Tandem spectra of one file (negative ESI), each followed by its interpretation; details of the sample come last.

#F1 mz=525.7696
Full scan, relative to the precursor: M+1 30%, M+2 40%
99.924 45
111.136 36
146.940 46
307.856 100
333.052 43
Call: Likely inorganic or metal-containing ion. Retention 0.9 min. Collision energy 40.

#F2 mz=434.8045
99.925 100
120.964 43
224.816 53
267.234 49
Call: Likely inorganic or metal-containing ion. The spectrum may be mixed. Retention 0.9 min. Collision energy 40.

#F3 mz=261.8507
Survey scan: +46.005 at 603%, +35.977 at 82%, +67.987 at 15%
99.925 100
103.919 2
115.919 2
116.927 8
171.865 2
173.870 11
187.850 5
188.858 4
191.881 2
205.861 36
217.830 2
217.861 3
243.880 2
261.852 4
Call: Likely inorganic or metal-containing ion. Retention 0.9 min. Collision energy 40.

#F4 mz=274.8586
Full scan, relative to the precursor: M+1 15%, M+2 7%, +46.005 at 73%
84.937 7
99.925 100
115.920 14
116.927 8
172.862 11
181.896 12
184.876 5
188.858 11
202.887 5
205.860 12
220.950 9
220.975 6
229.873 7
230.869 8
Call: Likely inorganic or metal-containing ion. Retention 0.9 min. Collision energy 40.

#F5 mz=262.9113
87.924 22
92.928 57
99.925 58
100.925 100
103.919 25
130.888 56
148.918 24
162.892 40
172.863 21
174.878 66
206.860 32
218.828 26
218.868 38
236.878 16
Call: Likely inorganic or metal-containing ion. The spectrum may be mixed. Retention 0.9 min. Collision energy 40.

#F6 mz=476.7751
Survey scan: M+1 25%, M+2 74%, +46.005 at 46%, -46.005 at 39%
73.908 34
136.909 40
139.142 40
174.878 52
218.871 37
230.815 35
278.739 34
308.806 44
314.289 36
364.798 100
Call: Likely inorganic or metal-containing ion. Retention 0.9 min. Collision energy 40.

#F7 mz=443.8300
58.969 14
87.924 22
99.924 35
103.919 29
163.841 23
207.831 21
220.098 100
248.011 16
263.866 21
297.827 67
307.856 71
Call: Likely inorganic or metal-containing ion. The spectrum may be mixed. Retention 0.9 min. Collision energy 40.

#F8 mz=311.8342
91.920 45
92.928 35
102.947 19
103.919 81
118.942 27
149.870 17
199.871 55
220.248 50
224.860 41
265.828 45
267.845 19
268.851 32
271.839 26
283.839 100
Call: Likely inorganic or metal-containing ion. The spectrum may be mixed. Retention 0.9 min. Collision energy 40.

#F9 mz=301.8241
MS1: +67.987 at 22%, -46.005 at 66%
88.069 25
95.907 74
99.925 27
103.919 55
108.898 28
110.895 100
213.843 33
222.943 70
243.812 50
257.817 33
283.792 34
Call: Likely inorganic or metal-containing ion. Retention 0.9 min. Collision energy 40.

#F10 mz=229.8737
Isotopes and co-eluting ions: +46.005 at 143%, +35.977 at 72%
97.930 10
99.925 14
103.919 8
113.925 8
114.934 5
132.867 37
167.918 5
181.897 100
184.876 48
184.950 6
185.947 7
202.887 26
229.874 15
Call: Likely inorganic or metal-containing ion. Retention 0.9 min. Collision energy 40.

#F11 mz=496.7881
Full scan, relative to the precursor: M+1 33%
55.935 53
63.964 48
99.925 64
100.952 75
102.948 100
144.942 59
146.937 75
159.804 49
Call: Likely inorganic or metal-containing ion. Retention 0.9 min. Collision energy 40.

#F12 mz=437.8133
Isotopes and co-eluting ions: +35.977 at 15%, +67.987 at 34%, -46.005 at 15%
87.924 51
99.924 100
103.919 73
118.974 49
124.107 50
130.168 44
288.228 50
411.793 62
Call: Likely inorganic or metal-containing ion. Retention 0.9 min. Collision energy 40.

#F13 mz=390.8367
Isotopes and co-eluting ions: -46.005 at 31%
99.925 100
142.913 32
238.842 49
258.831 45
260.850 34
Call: Likely inorganic or metal-containing ion. Retention 0.9 min. Collision energy 40.

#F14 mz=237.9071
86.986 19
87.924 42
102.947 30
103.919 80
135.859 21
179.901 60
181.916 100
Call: Likely inorganic or metal-containing ion. The spectrum may be mixed. Retention 0.9 min. Collision energy 40.

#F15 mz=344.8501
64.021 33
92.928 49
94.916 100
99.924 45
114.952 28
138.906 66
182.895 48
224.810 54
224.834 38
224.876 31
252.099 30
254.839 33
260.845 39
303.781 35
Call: Likely inorganic or metal-containing ion. The spectrum may be mixed. Retention 0.9 min. Collision energy 40.

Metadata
Source: Edwardsiella tarda
MS platform: Agilent 6470A
Preparation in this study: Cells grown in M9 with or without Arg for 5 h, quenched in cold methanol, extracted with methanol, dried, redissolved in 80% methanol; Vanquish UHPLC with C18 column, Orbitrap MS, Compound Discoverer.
Sample: time: 5 h; treatment: exogenous L-arginine; medium: M9 minimal medium; material: Bacterial cells; strain: ATCC 15947
Data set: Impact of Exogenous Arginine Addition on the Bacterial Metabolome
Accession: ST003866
